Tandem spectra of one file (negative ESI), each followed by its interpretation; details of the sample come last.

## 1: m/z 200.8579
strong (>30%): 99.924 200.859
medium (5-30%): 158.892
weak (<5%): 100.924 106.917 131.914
Reads as inorganic or metal-containing ion. It comes off at 4.0 min. Collision energy 40.

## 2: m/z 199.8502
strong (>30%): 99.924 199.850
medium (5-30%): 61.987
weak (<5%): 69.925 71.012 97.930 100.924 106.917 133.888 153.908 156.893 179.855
Reads as inorganic or metal-containing ion. It comes off at 4.0 min. Collision energy 40.

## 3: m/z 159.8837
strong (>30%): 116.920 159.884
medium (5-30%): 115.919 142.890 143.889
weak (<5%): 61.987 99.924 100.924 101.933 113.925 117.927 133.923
Reads as inorganic or metal-containing ion. The spectrum may be mixed. It comes off at 4.0 min. Collision energy 40.

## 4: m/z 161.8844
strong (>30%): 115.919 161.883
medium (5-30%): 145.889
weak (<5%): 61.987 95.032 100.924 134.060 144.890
Reads as inorganic or metal-containing ion. The spectrum may be mixed. It comes off at 4.1 min. Collision energy 40.

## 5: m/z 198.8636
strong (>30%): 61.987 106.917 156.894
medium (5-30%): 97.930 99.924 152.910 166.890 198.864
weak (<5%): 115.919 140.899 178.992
Reads as inorganic or metal-containing ion. The spectrum may be mixed. It comes off at 4.1 min. Collision energy 40.

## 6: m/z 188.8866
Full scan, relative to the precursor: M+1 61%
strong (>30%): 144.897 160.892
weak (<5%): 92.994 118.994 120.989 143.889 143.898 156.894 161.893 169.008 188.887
Reads as inorganic or metal-containing ion. It comes off at 4.1 min. Collision energy 40.

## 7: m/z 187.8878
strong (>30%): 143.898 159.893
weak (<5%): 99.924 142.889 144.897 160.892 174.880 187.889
Reads as inorganic or metal-containing ion. It comes off at 4.1 min. Collision energy 40.

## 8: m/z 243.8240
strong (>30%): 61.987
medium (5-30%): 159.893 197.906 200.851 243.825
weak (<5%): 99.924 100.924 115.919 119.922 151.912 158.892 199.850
Reads as inorganic or metal-containing ion. The spectrum may be mixed. It comes off at 4.1 min. Collision energy 40.

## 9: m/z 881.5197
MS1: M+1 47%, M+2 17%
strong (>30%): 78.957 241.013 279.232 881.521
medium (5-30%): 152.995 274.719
Composition C47H78O13P-; not identified further. It comes off at 4.1 min. Collision energy 40.

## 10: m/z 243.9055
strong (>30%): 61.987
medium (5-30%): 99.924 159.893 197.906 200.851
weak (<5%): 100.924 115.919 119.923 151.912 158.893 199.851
Reads as inorganic or metal-containing ion. The spectrum may be mixed. It comes off at 4.1 min. Collision energy 40.

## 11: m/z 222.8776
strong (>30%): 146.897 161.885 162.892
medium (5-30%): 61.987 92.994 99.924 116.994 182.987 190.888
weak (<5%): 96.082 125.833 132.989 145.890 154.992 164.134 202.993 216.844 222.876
Reads as inorganic or metal-containing ion. It comes off at 4.1 min. Collision energy 40.

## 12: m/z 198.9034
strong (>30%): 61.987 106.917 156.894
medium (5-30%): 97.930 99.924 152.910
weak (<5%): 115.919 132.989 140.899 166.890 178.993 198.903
Reads as inorganic or metal-containing ion. It comes off at 4.2 min. Collision energy 40.

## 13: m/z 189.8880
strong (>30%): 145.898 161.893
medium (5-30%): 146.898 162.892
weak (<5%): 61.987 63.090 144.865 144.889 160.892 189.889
Reads as inorganic or metal-containing ion. It comes off at 4.2 min. Collision energy 40.

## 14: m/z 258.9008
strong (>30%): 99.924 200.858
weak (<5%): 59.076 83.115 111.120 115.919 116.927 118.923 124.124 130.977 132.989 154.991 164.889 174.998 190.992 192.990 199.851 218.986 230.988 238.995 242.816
Reads as inorganic or metal-containing ion. It comes off at 4.2 min. Collision energy 40.

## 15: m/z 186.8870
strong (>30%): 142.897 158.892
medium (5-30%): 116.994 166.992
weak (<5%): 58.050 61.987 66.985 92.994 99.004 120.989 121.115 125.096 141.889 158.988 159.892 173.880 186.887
Reads as inorganic or metal-containing ion. It comes off at 4.2 min. Collision energy 40.

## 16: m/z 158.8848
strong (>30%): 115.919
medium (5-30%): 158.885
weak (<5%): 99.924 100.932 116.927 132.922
Reads as inorganic or metal-containing ion. The spectrum may be mixed. It comes off at 4.2 min. Collision energy 40.

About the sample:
Organism: Mus musculus
Acquired on: Thermo Q Exactive Plus Orbitrap
Run details: material: heart; treatment: transverse aortic constriction; time: 8 weeks post-surgery; method: negative ion mode, reversed phase C18; genotype: hepatocyte-specific Fgf21 knockout (Alb-Cre); chromatography: Reversed phase; ACQUITY UPLC CSH C18 (100 x 2.1mm,1.7um)
Data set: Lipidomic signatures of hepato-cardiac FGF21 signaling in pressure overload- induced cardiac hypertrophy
